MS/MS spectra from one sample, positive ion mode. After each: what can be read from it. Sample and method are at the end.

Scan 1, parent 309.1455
    309.1461,1000 "C15H21N2O5+ precursor"
    291.1340,657 "C15H19N2O4+"
    147.0443,145 "C9H7O2+"
    277.1195,128 "C14H17N2O4+"
    217.0981,111 "C12H13N2O2+"
    123.0792,104
    231.1149,100 "C13H15N2O2+"
    263.1409,88 "C14H19N2O3+"
    259.1089,70 "C14H15N2O3+"
    203.1188,57 "C12H15N2O+"
    291.0963,52
    245.1306,41 "C14H17N2O2+"
    277.0834,41
    122.0722,40
    233.1306,37 "C13H17N2O2+"
    84.0817,36 "C5H10N+"
    273.1235,35 "C15H17N2O3+"
    291.0537,31
    249.1234,29 "C13H17N2O3+"
    175.0764,27 "C11H11O2+"
    263.0576,27
    218.0827,26 "C12H12NO3+"
    101.0603,25
    247.1460,24
    189.0555,24
    147.0811,23
    135.0813,23
    161.0597,23
    215.1197,23
    265.1554,22
    205.1027,22
    157.1025,21
    84.0456,21
    248.0376,19
    235.0972,19
    115.0761,18
-> Ion C15H21N2O5+, likely [M+H]+ of C15H20N2O5; structure open. Confidence 0.86. It comes off at 2.6 min.

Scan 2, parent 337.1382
    337.1401,1000 "C16H21N2O6+ precursor"
    287.1028,844 "C15H15N2O4+"
    146.0602,632 "C9H8NO+"
    305.1137,550 "C15H17N2O5+"
    188.0710,181 "C11H10NO2+"
    319.1276,163
    305.1492,79
    301.1154,68
    182.0813,60 "C9H12NO3+"
    319.1664,57
    177.0551,53 "C10H9O3+"
    259.1080,52 "C14H15N2O3+"
    291.1316,48
    101.0601,48 "C5H9O2+"
    277.1173,47
    319.0876,45
    275.1394,43 "C15H19N2O3+"
    273.0861,42
    319.0484,41
    173.0716,39 "C10H9N2O+"
    292.1192,38 "C15H18NO5+"
    259.0720,38 "C13H11N2O4+"
    261.1242,37 "C14H17N2O3+"
    84.0813,37 "C5H10N+"
    168.0661,36 "C8H10NO3+"
    231.1012,36 "C14H15O3+"
    163.0755,33
    135.0809,33
    301.0788,32
    108.0449,32
    217.0855,31
    100.1125,30
    130.0868,30
    175.1114,30
    273.1170,29
    150.0549,29
-> Ion C16H21N2O6+, likely [M+H]+ of C16H20N2O6; structure open. Confidence 0.78. It comes off at 2.7 min.

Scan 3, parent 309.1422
    309.1446,1000 "C13H22N2NaO5+ precursor"
    120.0812,299 "C8H10N+"
    291.1325,266 "C13H20N2NaO4+"
    277.1183,228 "C12H18N2NaO4+"
    291.0927,218
    147.0445,205 "C9H7O2+"
    151.0618,171
    162.0765,168 "C6H12NO4+"
    277.0821,162
    249.1231,130 "C11H18N2NaO3+"
    203.0710,119 "C12H11O3+"
    231.0666,109
    273.1190,108
    245.0816,103
    208.0293,102
    147.0807,99 "C10H11O+"
    98.0608,98 "C5H8NO+"
    245.1187,97
    175.0756,96 "C11H11O2+"
    259.1076,94
    161.0603,92 "C10H9O2+"
    273.0832,89
    291.1707,84
    175.1120,79 "C12H15O+"
    217.0845,78 "C11H14NaO3+"
    138.0551,78 "C7H8NO2+"
    102.0555,77 "C4H8NO2+"
    99.0448,77 "C5H7O2+"
    161.0969,76 "C11H13O+"
    140.0709,76 "C7H10NO2+"
    85.0291,75 "C4H5O2+"
    189.0897,73 "C10H14NaO2+"
    291.0530,72
    157.1023,71 "C12H13+"
    263.0897,71 "C12H16NaO5+"
    153.0550,69 "C8H9O3+"
-> Best ion formula, uncertain: C13H22N2NaO5+. Confidence 0.81. It comes off at 2.8 min.

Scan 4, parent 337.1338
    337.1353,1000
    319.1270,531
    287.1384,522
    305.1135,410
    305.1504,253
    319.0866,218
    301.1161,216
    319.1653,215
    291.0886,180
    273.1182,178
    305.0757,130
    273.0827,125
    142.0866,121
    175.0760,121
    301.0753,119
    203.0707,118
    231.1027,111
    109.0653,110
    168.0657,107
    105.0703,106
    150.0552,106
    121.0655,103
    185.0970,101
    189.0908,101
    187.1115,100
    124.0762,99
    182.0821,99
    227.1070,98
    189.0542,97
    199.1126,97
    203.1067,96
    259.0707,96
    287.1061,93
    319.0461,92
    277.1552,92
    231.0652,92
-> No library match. Formula: undetermined. Losses from the precursor: CH2O2 + H2O to 273.1182. Small ions: 121.0655 C8H9O+, 105.0703 C8H9+. It comes off at 2.9 min.

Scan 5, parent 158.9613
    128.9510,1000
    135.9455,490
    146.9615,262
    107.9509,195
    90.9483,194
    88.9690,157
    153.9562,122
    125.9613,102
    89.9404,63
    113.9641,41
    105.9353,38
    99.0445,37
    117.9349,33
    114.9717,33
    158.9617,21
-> Likely inorganic or metal-containing ion. Confidence 0.80. It comes off at 2.6 min.

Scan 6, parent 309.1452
    309.1448,1000 "C15H21N2O5+ precursor"
    277.1187,413 "C14H17N2O4+"
    249.1238,300 "C13H17N2O3+"
    291.1337,253 "C15H19N2O4+"
    291.0956,111
    273.0786,72
    231.1134,68 "C13H15N2O2+"
    245.0808,62 "C14H13O4+"
    154.0862,55 "C8H12NO2+"
    273.1206,55
    231.0292,51
    175.0752,51 "C11H11O2+"
    161.0603,50 "C10H9O2+"
    259.1074,47 "C14H15N2O3+"
    203.0697,44
    161.0968,43 "C11H13O+"
    291.1680,43
    123.0803,43 "C8H11O+"
    249.0881,42 "C12H13N2O4+"
    263.0956,41
    219.1142,41 "C12H15N2O2+"
    259.0710,40
    173.0719,40 "C10H9N2O+"
    245.0447,40
    247.1096,39 "C13H15N2O3+"
    249.0408,38
    217.0860,38 "C13H13O3+"
    277.0865,36
    199.0777,35
    147.0444,35 "C9H7O2+"
    152.0711,34 "C8H10NO2+"
    120.0810,33 "C8H10N+"
    95.0496,33 "C6H7O+"
    265.1562,33 "C14H21N2O3+"
    264.0873,32 "C13H14NO5+"
    246.0997,32
-> Best ion formula, uncertain: C15H21N2O5+. Confidence 0.59. It comes off at 2.7 min.

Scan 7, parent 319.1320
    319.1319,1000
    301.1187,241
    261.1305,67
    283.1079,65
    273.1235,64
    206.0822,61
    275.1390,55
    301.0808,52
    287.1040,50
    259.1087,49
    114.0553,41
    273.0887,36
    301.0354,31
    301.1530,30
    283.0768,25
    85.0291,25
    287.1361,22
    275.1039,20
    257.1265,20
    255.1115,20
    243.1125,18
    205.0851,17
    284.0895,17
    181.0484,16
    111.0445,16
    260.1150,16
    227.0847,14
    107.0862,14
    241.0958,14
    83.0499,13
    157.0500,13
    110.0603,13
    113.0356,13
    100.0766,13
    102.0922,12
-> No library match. Formula: undetermined. Small ions: 114.0553 C5H8NO2+, 107.0862 C8H11+, 102.0922 C5H12NO+, 100.0766 C5H10NO+, 85.0291 C4H5O2+, 83.0499 C5H7O+. It comes off at 2.7 min.

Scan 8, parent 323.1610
    323.1625,1000 "C16H23N2O5+ precursor"
    120.0811,311 "C8H10N+"
    305.1502,294 "C16H21N2O4+"
    305.1130,262
    277.1537,139
    291.1357,136 "C15H19N2O4+"
    291.0984,88
    273.1243,83 "C15H17N2O3+"
    245.0934,79 "C13H13N2O3+"
    287.1396,75 "C16H19N2O3+"
    158.0611,68 "C10H8NO+"
    305.0674,58
    138.0554,56 "C7H8NO2+"
    306.1714,54
    259.0998,51
    277.0746,51
    139.0590,50
    263.1404,48 "C14H19N2O3+"
    281.1133,47 "C13H17N2O5+"
    98.0611,45 "C5H8NO+"
    218.0833,44 "C12H12NO3+"
    91.0549,43 "C7H7+"
    277.1107,43
    83.0501,41 "C5H7O+"
    140.0709,39 "C7H10NO2+"
    217.0500,39
    220.0980,38 "C12H14NO3+"
    245.1307,38 "C14H17N2O2+"
    261.1617,37 "C15H21N2O2+"
    287.1044,37
    273.0893,36
    189.0548,35 "C11H9O3+"
    213.0916,35 "C14H13O2+"
    173.0964,35 "C12H13O+"
    309.3520,34
    263.1011,34
-> Best ion formula, uncertain: C16H23N2O5+. This ion alone may not settle the call. Confidence 0.84. It comes off at 2.7 min.

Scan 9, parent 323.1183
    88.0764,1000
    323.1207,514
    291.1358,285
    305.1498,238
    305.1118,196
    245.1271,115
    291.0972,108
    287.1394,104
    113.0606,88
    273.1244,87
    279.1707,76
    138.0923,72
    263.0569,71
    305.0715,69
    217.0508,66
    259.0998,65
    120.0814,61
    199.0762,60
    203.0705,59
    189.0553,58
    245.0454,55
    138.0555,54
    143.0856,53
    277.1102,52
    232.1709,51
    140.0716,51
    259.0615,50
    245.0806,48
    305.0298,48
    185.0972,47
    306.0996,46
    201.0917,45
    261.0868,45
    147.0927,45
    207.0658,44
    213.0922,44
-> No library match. Formula: undetermined. Small ions: 143.0856 C11H11+, 140.0716 C7H10NO2+, 138.0923 C8H12NO+, 120.0814 C8H10N+, 113.0606 C6H9O2+, 88.0764 C4H10NO+. It comes off at 2.8 min.

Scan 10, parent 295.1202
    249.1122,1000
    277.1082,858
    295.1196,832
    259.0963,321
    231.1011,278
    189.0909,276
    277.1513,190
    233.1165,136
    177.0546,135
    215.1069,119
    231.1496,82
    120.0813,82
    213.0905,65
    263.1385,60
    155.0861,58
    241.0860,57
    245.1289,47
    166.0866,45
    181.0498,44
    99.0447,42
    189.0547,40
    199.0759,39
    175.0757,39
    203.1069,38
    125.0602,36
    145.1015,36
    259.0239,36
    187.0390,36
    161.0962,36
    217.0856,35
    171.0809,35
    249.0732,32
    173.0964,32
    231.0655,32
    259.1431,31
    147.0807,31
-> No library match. Formula: undetermined. Small ions: 155.0861 C12H11+, 120.0813 C8H10N+. It comes off at 2.6 min.

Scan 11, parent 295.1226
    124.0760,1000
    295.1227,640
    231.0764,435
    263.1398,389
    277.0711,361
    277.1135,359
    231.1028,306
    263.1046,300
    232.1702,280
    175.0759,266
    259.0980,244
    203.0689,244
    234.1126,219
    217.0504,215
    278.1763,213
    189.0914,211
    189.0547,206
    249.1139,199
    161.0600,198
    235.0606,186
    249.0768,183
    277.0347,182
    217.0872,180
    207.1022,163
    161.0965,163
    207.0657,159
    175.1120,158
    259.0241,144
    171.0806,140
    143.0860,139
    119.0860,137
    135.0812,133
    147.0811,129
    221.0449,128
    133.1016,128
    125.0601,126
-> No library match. Formula: undetermined. Losses from the precursor: H2O to 277.1135. Small ions: 143.0860 C11H11+, 135.0812 C9H11O+, 133.1016 C10H13+, 119.0860 C9H11+. It comes off at 2.9 min.

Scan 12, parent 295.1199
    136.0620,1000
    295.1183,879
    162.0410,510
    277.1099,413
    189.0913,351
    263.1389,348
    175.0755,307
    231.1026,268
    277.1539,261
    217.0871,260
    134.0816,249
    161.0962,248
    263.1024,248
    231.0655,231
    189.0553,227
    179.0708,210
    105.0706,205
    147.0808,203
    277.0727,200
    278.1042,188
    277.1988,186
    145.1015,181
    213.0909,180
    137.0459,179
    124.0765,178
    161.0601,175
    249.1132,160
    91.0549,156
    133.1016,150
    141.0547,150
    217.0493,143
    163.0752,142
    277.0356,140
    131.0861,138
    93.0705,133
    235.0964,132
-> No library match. Formula: undetermined. Losses from the precursor: H2O to 277.1099. Small ions: 145.1015 C11H13+, 133.1016 C10H13+, 131.0861 C10H11+, 124.0765 C7H10NO+, 105.0706 C8H9+, 93.0705 C7H9+, 91.0549 C7H7+. It comes off at 2.8 min.

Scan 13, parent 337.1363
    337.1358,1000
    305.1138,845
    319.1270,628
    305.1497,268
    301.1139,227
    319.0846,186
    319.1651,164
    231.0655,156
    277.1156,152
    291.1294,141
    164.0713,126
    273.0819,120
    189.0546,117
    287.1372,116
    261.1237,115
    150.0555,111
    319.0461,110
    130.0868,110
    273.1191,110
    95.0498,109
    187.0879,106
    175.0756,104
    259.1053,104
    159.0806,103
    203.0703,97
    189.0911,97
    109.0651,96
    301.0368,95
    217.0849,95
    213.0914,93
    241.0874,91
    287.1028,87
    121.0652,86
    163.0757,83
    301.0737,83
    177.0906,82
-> Reads as calcium adduct ion (CaC11H27N3O4S+). Confidence 0.54. It comes off at 2.9 min.

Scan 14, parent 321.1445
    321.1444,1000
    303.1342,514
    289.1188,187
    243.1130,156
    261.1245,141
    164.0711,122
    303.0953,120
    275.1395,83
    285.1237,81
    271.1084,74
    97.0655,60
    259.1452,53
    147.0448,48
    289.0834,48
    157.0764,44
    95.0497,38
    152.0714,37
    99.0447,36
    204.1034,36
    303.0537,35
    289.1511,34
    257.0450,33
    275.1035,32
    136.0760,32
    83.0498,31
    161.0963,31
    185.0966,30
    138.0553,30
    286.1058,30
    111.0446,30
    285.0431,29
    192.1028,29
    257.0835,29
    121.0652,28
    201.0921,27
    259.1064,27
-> Likely metal adduct ion. Confidence 0.51. It comes off at 2.8 min.

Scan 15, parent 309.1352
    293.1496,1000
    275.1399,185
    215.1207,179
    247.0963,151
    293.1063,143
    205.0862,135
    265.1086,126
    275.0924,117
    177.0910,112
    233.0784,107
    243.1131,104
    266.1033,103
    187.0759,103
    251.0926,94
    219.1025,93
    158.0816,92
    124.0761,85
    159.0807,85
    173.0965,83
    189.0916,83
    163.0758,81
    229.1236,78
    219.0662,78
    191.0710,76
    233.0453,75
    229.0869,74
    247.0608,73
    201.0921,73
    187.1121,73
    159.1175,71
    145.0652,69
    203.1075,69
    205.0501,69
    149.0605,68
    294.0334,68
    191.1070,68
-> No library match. Formula: undetermined. Small ions: 159.1175 C12H15+. It comes off at 3.0 min.

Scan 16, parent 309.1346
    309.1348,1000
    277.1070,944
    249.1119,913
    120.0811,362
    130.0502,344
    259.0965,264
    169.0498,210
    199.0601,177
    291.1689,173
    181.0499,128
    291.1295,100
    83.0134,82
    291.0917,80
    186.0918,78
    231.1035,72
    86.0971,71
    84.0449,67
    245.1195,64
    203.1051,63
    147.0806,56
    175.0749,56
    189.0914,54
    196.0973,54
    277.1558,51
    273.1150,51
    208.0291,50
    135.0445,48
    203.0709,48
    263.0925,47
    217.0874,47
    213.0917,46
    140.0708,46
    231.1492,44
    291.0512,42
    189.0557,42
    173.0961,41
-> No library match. Formula: undetermined. Small ions: 130.0502 C5H8NO3+, 120.0811 C8H10N+, 86.0971 C5H12N+, 84.0449 C4H6NO+, 83.0134 C4H3O2+. It comes off at 2.9 min.

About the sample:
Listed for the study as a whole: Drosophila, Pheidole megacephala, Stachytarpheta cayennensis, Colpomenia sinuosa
Instrument: Q Exactive
Run details: material: seawater dissolved organic matter; latitude and longitude as deposited: 21.64 N, 158.06 W; extract: methanol (100%); method: C18 reverse phase, positive mode, Q Exactive
Project: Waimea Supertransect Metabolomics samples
